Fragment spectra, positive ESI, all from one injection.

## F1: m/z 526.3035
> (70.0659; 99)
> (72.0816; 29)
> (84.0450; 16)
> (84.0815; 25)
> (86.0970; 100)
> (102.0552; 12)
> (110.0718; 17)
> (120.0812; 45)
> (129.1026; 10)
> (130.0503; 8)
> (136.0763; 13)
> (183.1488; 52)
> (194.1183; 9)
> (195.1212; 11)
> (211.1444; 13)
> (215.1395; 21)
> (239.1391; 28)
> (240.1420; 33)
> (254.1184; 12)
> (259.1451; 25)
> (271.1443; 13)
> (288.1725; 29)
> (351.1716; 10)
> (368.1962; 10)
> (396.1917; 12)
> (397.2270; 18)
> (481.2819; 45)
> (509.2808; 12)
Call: Neutral losses: CH3NO to 481.2819. By mass alone: 136.0763 C8H10NO+, 130.0503 C5H8NO3+, 129.1026 C6H13N2O+, 120.0812 C8H10N+, 110.0718 C5H8N3+, 102.0552 C4H8NO2+, 86.0970 C5H12N+, 84.0815 C5H10N+, 84.0450 C4H6NO+, 70.0659 C4H8N+. Commonly read as 120.0812 (phenylalanine immonium), 110.0718 (histidine immonium), 86.0970 (leucine or isoleucine immonium), though other structures fit. Tentative formulas, best first: C28H40N5O5+ (86% of fragment height). RT 2.8 min.

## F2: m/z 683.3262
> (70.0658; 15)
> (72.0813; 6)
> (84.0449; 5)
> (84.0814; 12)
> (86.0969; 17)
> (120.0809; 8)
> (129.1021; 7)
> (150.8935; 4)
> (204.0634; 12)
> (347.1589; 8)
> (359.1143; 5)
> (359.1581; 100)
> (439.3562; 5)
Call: By mass alone: 129.1021 C6H13N2O+, 120.0809 C8H10N+, 86.0969 C5H12N+, 84.0814 C5H10N+, 72.0813 C4H10N+, 70.0658 C4H8N+. Commonly read as 86.0969 (leucine or isoleucine immonium), though other structures fit. RT 2.9 min.

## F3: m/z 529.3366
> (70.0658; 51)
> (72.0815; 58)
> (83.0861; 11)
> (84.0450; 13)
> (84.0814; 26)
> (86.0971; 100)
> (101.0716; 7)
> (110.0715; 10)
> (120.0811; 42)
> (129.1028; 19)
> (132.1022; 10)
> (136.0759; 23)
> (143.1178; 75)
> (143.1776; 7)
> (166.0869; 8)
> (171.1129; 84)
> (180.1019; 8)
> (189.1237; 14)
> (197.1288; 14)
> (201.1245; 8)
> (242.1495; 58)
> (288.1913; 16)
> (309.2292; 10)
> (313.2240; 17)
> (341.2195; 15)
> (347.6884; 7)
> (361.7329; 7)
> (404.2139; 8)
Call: By mass alone: 171.1129 C8H15N2O2+, 166.0869 C9H12NO2+, 143.1178 C7H15N2O+, 136.0759 C8H10NO+, 132.1022 C6H14NO2+, 129.1028 C6H13N2O+, 120.0811 C8H10N+, 110.0715 C5H8N3+, 101.0716 C4H9N2O+, 86.0971 C5H12N+, 84.0814 C5H10N+, 84.0450 C4H6NO+, 83.0861 C6H11+, 72.0815 C4H10N+, 70.0658 C4H8N+. Commonly read as 136.0759 (tyrosine immonium), 120.0811 (phenylalanine immonium), 86.0971 (leucine or isoleucine immonium), though other structures fit. RT 2.9 min.

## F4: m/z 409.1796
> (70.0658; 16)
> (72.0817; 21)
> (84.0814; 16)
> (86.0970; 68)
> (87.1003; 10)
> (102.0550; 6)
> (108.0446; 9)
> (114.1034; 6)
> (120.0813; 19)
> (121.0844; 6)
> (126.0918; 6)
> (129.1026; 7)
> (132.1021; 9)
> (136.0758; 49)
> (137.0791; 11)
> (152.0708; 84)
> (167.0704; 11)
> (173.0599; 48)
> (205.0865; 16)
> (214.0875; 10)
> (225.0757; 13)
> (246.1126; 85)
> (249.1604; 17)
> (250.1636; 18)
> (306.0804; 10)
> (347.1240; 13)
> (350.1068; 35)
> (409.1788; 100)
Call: Neutral losses: C3H9N to 350.1068. By mass alone: 152.0708 C8H10NO2+, 136.0758 C8H10NO+, 132.1021 C6H14NO2+, 129.1026 C6H13N2O+, 126.0918 C7H12NO+, 120.0813 C8H10N+, 108.0446 C6H6NO+, 102.0550 C4H8NO2+, 86.0970 C5H12N+, 84.0814 C5H10N+, 70.0658 C4H8N+. Commonly read as 136.0758 (tyrosine immonium), 120.0813 (phenylalanine immonium), 86.0970 (leucine or isoleucine immonium), though other structures fit. Tentative formulas, best first: C20H29N2O5S+ (85% of fragment height). RT 2.8 min.

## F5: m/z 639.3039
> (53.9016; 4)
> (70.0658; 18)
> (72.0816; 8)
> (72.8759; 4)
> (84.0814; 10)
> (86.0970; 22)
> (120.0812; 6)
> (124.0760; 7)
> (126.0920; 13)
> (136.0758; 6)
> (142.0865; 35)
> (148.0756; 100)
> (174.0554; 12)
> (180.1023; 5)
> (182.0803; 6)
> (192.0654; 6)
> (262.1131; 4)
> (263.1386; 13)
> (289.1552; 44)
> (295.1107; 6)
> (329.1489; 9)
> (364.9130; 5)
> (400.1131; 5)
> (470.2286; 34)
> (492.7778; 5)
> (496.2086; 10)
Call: By mass alone: 142.0865 C7H12NO2+, 136.0758 C8H10NO+, 126.0920 C7H12NO+, 124.0760 C7H10NO+, 120.0812 C8H10N+, 86.0970 C5H12N+, 84.0814 C5H10N+, 70.0658 C4H8N+. Commonly read as 86.0970 (leucine or isoleucine immonium), 70.0658 (proline immonium), though other structures fit. RT 2.9 min.

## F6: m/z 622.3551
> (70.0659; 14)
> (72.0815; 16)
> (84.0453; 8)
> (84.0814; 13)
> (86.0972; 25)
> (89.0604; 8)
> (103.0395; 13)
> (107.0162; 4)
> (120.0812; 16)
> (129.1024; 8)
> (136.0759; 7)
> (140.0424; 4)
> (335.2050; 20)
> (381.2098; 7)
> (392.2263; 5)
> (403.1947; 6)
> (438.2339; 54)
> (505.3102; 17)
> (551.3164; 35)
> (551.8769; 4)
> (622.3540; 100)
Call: C27H49N7NaO8+; most likely C27H49N7O8 as [M+Na]+. No structure assigned. This ion alone may not settle the call. RT 2.8 min.
Peak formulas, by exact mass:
  622.3540 C27H49N7NaO8+ (precursor)
  551.3164 C24H44N6NaO7+ loss of C3H5NO
  505.3102 C23H42N6NaO5+ loss of C4H7NO3
  438.2339 C18H33N5NaO6+ loss of C9H16N2O2
  381.2098 C13H29N6O7+
  136.0759 C8H10NO+
  129.1024 C6H13N2O+
  120.0812 C8H10N+
  103.0395 C4H7O3+
  86.0972 C5H12N+
  84.0814 C5H10N+
  84.0453 C4H6NO+
  72.0815 C4H10N+
  70.0659 C4H8N+

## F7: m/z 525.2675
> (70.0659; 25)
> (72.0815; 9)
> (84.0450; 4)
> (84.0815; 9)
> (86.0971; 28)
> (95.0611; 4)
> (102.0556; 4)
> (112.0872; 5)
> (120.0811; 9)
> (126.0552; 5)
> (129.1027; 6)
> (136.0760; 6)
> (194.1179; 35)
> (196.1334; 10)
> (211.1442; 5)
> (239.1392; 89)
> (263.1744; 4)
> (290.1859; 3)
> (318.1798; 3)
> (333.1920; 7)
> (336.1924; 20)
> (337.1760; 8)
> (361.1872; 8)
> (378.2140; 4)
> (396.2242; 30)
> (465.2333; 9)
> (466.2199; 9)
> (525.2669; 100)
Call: By mass alone: 136.0760 C8H10NO+, 129.1027 C6H13N2O+, 126.0552 C6H8NO2+, 120.0811 C8H10N+, 112.0872 C5H10N3+, 95.0611 C5H7N2+, 86.0971 C5H12N+, 84.0815 C5H10N+, 72.0815 C4H10N+. Commonly read as 86.0971 (leucine or isoleucine immonium), though other structures fit. RT 2.8 min.

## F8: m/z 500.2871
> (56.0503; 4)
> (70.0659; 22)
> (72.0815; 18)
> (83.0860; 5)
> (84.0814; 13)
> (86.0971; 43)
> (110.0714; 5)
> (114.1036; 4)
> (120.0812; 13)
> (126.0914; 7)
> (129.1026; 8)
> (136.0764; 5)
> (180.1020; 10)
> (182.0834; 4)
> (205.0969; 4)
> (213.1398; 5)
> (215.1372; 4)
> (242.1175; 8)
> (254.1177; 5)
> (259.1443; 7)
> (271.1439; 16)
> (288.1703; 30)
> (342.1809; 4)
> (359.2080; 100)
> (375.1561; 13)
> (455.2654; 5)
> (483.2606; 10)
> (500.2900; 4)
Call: Ion formula probably C26H38N5O5+. RT 2.9 min.
Peak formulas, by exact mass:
  500.2900 C26H38N5O5+ (precursor)
  483.2606 C26H35N4O5+ loss of NH3
  455.2654 C25H35N4O4+ loss of CH3NO
  359.2080 C19H27N4O3+ loss of C7H11NO2
  342.1809 C19H24N3O3+ loss of C7H14N2O2
  288.1703 C16H22N3O2+
  271.1439 C16H19N2O2+
  259.1443 C15H19N2O2+
  254.1177 C16H16NO2+
  242.1175 C15H16NO2+
  213.1398 C14H17N2+
  205.0969 C11H13N2O2+
  180.1020 C10H14NO2+
  136.0764 C8H10NO+
  129.1026 C6H13N2O+
  126.0914 C7H12NO+
  120.0812 C8H10N+
  114.1036 C5H12N3+
  110.0714 C5H8N3+
  86.0971 C5H12N+
  84.0814 C5H10N+
  83.0860 C6H11+
  72.0815 C4H10N+
  70.0659 C4H8N+
  56.0503 C3H6N+

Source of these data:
Species: Homo sapiens
Acquired on: Q Exactive
Sample metadata: time: visit T2; clinical group: rheumatoid arthritis; method: C18 reverse phase, ESI positive, Q Exactive; extract: methanol-water (1:1); material: feces; treatment: anti-inflammatory diet
Data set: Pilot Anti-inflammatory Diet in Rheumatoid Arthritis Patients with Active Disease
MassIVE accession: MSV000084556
